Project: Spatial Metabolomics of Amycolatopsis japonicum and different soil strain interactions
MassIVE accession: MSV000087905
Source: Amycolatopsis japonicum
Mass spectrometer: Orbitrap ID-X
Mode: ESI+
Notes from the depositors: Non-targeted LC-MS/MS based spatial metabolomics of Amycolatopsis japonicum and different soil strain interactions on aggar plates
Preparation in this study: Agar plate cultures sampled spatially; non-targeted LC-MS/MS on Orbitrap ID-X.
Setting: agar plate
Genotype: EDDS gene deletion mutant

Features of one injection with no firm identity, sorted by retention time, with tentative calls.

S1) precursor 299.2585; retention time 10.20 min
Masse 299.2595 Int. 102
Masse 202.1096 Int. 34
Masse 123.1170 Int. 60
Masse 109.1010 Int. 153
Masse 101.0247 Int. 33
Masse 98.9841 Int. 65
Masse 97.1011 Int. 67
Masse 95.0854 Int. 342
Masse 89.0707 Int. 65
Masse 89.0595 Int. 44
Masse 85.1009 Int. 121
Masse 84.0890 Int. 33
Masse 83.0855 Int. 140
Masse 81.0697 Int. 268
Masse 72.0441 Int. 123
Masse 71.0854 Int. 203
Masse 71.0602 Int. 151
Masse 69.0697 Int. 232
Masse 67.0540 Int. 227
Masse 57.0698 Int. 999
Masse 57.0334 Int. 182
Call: Likely the lipid MG 15:0 (C18H36O4, [M+H-H2O]+).
Peak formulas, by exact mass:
  57.0334 C3H5O+
  57.0698 C4H9+
  67.0540 C5H7+
  69.0697 C5H9+
  71.0854 C5H11+
  81.0697 C6H9+
  83.0855 C6H11+
  85.1009 C6H13+
  95.0854 C7H11+
  97.1011 C7H13+
  109.1010 C8H13+
  123.1170 C9H15+
  299.2595 C18H35O3+ precursor

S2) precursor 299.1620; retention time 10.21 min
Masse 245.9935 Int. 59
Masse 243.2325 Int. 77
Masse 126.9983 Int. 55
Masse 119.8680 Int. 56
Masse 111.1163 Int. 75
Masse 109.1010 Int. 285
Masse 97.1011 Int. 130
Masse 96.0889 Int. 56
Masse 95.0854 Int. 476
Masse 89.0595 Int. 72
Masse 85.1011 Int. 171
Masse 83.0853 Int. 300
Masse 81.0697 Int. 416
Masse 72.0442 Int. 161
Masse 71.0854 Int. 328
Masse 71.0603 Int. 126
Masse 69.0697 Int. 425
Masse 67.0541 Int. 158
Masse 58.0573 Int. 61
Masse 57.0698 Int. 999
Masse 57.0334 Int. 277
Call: By mass alone: 111.1163 C8H15+, 109.1010 C8H13+, 97.1011 C7H13+, 95.0854 C7H11+, 89.0595 C4H9O2+, 85.1011 C6H13+, 83.0853 C6H11+, 81.0697 C6H9+, 72.0442 C3H6NO+, 71.0854 C5H11+, 71.0603 C3H7N2+, 69.0697 C5H9+, 67.0541 C5H7+, 57.0698 C4H9+, 57.0334 C3H5O+.

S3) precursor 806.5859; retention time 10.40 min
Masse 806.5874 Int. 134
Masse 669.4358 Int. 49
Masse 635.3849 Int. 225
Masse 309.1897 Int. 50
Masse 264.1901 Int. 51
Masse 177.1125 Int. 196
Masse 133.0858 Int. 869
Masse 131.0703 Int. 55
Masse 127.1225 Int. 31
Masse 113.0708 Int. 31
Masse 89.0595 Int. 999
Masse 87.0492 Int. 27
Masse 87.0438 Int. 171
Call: Ion C39H84NO15+, likely [M+NH4]+ of C39H80O15; structure open. Likely class: Organooxygen compounds.
Possible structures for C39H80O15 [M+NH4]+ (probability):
  30% CCCCCCCCCCCOCCOCCOCCOCCOCCOCCOCCOCCOCCOCCOCCOCCOCCOCCO
  70% something else
Peak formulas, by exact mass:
  87.0438 C4H7O2+
  89.0595 C4H9O2+
  131.0703 C6H11O3+
  133.0858 C6H13O3+
  177.1125 C8H17O4+
  309.1897 C14H29O7+
  635.3849 C28H59O15+
  806.5874 C39H84NO15+ precursor

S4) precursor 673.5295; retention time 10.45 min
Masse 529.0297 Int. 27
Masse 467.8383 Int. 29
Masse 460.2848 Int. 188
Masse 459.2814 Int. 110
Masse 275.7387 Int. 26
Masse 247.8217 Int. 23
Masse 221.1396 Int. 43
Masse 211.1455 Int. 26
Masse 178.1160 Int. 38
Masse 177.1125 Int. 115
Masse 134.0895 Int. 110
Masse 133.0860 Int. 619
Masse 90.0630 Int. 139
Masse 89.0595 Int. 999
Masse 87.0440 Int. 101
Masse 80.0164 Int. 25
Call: Ion C34H74NO11+, likely [M+NH4]+ of C34H70O11; structure open. Likely class: Organooxygen compounds. The selected precursor is its M+1 isotope peak.

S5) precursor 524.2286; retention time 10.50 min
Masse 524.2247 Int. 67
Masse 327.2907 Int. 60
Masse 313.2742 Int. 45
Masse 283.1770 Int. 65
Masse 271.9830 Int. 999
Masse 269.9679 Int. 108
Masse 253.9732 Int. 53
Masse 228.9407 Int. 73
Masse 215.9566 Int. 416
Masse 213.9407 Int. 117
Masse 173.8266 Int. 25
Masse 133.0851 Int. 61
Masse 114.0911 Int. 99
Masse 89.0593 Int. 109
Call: By mass alone: 114.0911 C6H12NO+, 89.0593 C4H9O2+.

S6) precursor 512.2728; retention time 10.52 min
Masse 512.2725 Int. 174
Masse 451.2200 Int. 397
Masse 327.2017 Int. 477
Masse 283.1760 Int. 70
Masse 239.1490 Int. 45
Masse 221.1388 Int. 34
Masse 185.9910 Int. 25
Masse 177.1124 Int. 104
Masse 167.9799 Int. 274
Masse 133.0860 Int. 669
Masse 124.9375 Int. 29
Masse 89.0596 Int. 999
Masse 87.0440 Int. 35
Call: By mass alone: 133.0860 C6H13O3+, 89.0596 C4H9O2+. Often a marker: 133.0860 (polyethylene glycol unit), 89.0596 (polyethylene glycol unit); isomers are possible.

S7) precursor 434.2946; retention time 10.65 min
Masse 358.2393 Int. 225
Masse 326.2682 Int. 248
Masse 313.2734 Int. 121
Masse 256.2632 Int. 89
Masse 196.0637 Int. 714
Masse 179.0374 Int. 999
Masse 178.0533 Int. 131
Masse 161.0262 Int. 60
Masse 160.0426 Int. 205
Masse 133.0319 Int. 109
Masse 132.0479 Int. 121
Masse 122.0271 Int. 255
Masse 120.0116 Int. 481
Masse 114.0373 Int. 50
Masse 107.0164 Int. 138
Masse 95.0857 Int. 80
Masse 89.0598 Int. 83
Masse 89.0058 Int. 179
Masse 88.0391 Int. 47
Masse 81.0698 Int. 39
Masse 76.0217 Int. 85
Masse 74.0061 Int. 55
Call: [M+H]+ of C22H43NO5S; a weak lead is CCCCCCCCCCCCCCCC(=O)NC(CSCC(O)CO)C(=O)O or something close to it. Likely class: Carboxylic acids and derivatives.
Possible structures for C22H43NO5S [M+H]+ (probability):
  51% CCCCCCCCCCCCCCCC(=O)NC(CSCC(O)CO)C(=O)O
  9% CCCCCCCCCCCCCCCC(=O)NC(CSC(CO)CO)C(=O)O
  40% something else
Peak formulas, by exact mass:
  74.0061 C2H4NS+
  76.0217 C2H6NS+
  88.0391 C3H6NO2+
  89.0058 C3H5OS+
  95.0857 C7H11+
  107.0164 C3H7O2S+
  114.0373 C5H8NS+
  120.0116 C3H6NO2S+
  122.0271 C3H8NO2S+
  132.0479 C5H10NOS+
  133.0319 C5H9O2S+
  160.0426 C6H10NO2S+
  161.0262 C6H9O3S+
  178.0533 C6H12NO3S+
  179.0374 C6H11O4S+
  196.0637 C6H14NO4S+
  256.2632 C16H34NO+
  313.2734 C19H37O3+
  326.2682 C19H36NO3+
  358.2393 C19H36NO3S+

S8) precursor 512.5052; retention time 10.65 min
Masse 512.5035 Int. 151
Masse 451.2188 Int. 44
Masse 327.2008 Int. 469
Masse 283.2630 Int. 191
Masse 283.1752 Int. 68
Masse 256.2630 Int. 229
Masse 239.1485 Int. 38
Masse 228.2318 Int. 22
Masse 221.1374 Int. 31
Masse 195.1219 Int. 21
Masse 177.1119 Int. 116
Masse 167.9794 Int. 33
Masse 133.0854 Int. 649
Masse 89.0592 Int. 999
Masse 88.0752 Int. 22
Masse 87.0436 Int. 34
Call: Ion C32H66NO3+, likely [M+H]+ of C32H65NO3; structure open. A better scan would help confirm this.
Peak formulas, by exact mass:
  256.2630 C16H34NO+
  283.2630 C18H35O2+
  512.5035 C32H66NO3+ precursor

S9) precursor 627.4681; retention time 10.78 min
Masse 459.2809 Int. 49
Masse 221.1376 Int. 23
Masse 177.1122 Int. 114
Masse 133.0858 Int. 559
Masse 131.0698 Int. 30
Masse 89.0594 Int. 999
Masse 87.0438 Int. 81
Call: [M+H]+ of C32H66O11; a weak lead is CCCCCCCCCCCCOCCOCCOCCOCCOCCOCCOCCOCCOCCOCCO or something close to it. Likely class: Organooxygen compounds.
Possible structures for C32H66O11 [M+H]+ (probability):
  55% CCCCCCCCCCCCOCCOCCOCCOCCOCCOCCOCCOCCOCCOCCO
  45% something else
Peak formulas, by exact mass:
  87.0438 C4H7O2+
  89.0594 C4H9O2+
  133.0858 C6H13O3+
  177.1122 C8H17O4+
  459.2809 C20H43O11+

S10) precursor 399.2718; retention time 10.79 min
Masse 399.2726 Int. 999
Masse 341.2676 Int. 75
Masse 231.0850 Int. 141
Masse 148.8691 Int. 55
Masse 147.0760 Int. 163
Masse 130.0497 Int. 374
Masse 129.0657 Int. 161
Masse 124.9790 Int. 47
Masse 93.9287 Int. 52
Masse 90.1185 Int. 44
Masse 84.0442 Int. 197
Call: By mass alone: 147.0760 C5H11N2O3+, 130.0497 C5H8NO3+, 129.0657 C5H9N2O2+, 84.0442 C4H6NO+. Often a marker: 84.0442 (glutamate or glutamine fragment); isomers are possible.

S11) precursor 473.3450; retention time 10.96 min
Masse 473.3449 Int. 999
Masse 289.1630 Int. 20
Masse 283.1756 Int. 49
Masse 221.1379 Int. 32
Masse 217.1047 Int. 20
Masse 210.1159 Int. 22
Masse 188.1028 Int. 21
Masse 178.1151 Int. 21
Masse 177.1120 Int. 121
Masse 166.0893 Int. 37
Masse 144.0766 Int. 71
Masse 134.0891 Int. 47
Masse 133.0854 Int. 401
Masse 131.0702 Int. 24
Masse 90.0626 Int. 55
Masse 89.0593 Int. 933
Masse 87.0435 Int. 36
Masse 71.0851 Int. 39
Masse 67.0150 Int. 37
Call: [M+Na]+ of C24H50O7; a weak lead is Hexaethylene glycol monododecyl ether, CCCCCCCCCCCCOCCOCCOCCOCCOCCOCCO or something close to it. Likely class: Organooxygen compounds.
Possible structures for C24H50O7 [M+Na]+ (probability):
  53% Hexaethylene glycol monododecyl ether, CCCCCCCCCCCCOCCOCCOCCOCCOCCOCCO
  47% something else
Peak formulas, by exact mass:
  71.0851 C5H11+
  283.1756 C12H27O7+
  473.3449 C24H50NaO7+ precursor

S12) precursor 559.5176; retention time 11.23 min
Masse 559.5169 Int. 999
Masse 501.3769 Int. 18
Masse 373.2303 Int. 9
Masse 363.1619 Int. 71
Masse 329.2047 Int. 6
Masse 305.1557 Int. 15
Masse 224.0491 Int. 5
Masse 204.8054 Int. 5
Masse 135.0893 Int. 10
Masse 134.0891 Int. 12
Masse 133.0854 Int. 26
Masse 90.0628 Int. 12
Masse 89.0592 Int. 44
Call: Composition C34H68N2NaO2+; not identified further. This ion alone may not settle the call.

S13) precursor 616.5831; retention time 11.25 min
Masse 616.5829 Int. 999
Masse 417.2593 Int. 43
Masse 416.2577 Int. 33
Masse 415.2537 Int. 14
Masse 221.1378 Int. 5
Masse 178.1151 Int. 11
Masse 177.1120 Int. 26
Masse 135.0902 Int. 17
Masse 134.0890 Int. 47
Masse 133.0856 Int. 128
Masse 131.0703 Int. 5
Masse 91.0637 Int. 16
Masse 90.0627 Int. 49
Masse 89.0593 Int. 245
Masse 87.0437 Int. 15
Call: By mass alone: 133.0856 C6H13O3+, 89.0593 C4H9O2+, 87.0437 C4H7O2+. Often a marker: 133.0856 (polyethylene glycol unit), 89.0593 (polyethylene glycol unit); isomers are possible.

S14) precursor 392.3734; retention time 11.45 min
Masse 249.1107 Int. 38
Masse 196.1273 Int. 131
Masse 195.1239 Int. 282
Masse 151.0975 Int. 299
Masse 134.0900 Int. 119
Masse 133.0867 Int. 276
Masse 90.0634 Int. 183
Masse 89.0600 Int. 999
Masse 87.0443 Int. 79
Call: By mass alone: 151.0975 C7H11N4+, 89.0600 C4H9O2+, 87.0443 C4H7O2+. Often a marker: 89.0600 (polyethylene glycol unit); isomers are possible.

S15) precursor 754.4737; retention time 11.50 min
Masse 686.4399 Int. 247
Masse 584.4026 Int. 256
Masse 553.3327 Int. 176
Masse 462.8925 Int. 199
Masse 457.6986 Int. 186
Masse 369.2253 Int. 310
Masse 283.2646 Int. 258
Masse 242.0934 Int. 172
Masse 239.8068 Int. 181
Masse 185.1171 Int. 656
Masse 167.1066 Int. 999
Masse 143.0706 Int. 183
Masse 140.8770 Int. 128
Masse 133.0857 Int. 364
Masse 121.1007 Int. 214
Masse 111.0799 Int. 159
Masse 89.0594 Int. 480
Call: [M+NH4]+ of C40H64O12, probably Nonactin, CC1CC2CCC(O2)C(C)C(=O)OC(C)CC2CCC(O2)C(C)C(=O)OC(C)CC2CCC(O2)C(C)C(=O)OC(C)CC2CCC(O2)C(C)C(=O)O1. Likely class: Macrolides and analogues.
Possible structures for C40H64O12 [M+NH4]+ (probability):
  71% Nonactin, CC1CC2CCC(O2)C(C)C(=O)OC(C)CC2CCC(O2)C(C)C(=O)OC(C)CC2CCC(O2)C(C)C(=O)OC(C)CC2CCC(O2)C(C)C(=O)O1
  29% something else
Peak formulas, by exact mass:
  89.0594 C4H9O2+
  111.0799 C7H11O+
  121.1007 C9H13+
  133.0857 C6H13O3+
  143.0706 C7H11O3+
  167.1066 C10H15O2+
  185.1171 C10H17O3+
  242.0934 C15H14O3+•
  369.2253 C20H33O6+

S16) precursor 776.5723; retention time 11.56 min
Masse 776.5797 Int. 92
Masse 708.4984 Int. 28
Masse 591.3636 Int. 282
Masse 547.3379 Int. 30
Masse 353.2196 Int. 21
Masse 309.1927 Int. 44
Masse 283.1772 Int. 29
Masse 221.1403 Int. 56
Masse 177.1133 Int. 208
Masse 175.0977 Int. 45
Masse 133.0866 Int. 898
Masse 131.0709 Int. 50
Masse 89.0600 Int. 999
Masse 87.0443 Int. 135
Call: Best ion formula, uncertain: C38H82NO14+. Likely class: Organooxygen compounds.
Possible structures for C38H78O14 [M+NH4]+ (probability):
  42% CCCCCCCCCCCCOCCOCCOCCOCCOCCOCCOCCOCCOCCOCCOCCOCCOCCO
  58% something else
Peak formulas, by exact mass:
  87.0443 C4H7O2+
  89.0600 C4H9O2+
  131.0709 C6H11O3+
  133.0866 C6H13O3+
  776.5797 C38H82NO14+ precursor

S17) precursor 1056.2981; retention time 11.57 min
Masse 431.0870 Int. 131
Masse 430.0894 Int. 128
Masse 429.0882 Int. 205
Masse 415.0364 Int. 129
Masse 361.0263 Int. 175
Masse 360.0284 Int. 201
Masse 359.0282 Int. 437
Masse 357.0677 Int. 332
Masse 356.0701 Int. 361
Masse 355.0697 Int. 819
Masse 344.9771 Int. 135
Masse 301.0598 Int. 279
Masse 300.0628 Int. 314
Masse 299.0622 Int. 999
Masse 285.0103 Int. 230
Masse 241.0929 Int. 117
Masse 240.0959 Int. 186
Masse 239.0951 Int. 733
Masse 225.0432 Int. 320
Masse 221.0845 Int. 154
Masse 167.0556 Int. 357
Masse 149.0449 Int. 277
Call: Reads as siloxane background ion.

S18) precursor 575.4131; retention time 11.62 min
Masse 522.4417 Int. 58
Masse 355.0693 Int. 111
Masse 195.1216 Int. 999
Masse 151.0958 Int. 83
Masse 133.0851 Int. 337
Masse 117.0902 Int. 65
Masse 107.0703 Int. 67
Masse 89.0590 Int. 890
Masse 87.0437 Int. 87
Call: Ion C29H60NaO9+, likely [M+Na]+ of C29H60O9; structure open. Likely class: Organooxygen compounds. This ion alone may not settle the call.
Peak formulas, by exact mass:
  87.0437 C4H7O2+
  89.0590 C4H9O2+
  107.0703 C4H11O3+
  117.0902 C6H13O2+
  133.0851 C6H13O3+
  151.0958 C6H15O4+
  195.1216 C8H19O5+

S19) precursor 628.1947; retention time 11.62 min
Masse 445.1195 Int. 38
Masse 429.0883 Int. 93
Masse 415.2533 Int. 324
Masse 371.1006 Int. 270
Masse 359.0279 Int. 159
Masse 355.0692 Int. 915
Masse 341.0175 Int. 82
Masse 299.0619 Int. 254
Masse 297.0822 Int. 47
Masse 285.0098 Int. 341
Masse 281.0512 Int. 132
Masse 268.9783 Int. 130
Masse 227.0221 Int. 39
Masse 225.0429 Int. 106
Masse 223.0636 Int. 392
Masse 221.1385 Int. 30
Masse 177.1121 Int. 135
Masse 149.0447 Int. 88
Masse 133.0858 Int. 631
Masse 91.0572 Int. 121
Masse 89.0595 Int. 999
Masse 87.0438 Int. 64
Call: By mass alone: 133.0858 C6H13O3+, 89.0595 C4H9O2+, 87.0438 C4H7O2+. Often a marker: 133.0858 (polyethylene glycol unit), 89.0595 (polyethylene glycol unit); isomers are possible.

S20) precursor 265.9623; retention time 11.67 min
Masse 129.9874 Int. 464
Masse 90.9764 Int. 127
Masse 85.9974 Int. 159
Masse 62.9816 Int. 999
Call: Reads as inorganic or metal-containing ion.

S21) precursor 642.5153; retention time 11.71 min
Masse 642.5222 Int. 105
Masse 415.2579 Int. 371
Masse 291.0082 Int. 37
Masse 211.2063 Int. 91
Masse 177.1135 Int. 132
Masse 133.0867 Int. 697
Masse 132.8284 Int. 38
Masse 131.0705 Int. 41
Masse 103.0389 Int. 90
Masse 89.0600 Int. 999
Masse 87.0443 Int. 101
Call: Ion C33H72NO10+, likely [M+NH4]+ of C33H68O10; structure open.
Possible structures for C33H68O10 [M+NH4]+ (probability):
  46% CCCCCCCCCCCCCCCOCCOCCOCCOCCOCCOCCOCCOCCOCCO
  3% CCCCCCCCCCCCCC(C)OCCOCCOCCOCCOCCOCCOCCOCCOCCO (in silico)
  51% something else
Peak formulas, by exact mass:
  87.0443 C4H7O2+
  89.0600 C4H9O2+
  103.0389 C4H7O3+
  131.0705 C6H11O3+
  133.0867 C6H13O3+
  211.2063 C14H27O+

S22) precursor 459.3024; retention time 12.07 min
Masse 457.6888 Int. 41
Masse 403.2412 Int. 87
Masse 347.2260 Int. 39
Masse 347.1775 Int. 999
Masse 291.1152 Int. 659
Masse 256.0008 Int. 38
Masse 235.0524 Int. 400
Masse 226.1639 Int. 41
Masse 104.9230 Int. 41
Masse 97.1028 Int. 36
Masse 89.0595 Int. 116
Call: Ion C28H44O3P+, likely [M+H]+ of C28H43O3P; structure open. Likely class: Benzene and substituted derivatives.
Possible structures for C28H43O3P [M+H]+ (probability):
  49% bis(2,4-ditert-butylphenyl) hydrogen phosphite, CC(C)(C)c1ccc(OP(O)Oc2ccc(C(C)(C)C)cc2C(C)(C)C)c(C(C)(C)C)c1
  3% bis(3,5-ditert-butylphenyl) hydrogen phosphite, CC(C)(C)c1cc(OP(O)Oc2cc(C(C)(C)C)cc(C(C)(C)C)c2)cc(C(C)(C)C)c1
  3% bis(3,4-ditert-butylphenyl) hydrogen phosphite, CC(C)(C)c1ccc(OP(O)Oc2ccc(C(C)(C)C)c(C(C)(C)C)c2)cc1C(C)(C)C
  45% something else
Peak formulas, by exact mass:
  235.0524 C12H12O3P+
  347.1775 C20H28O3P+
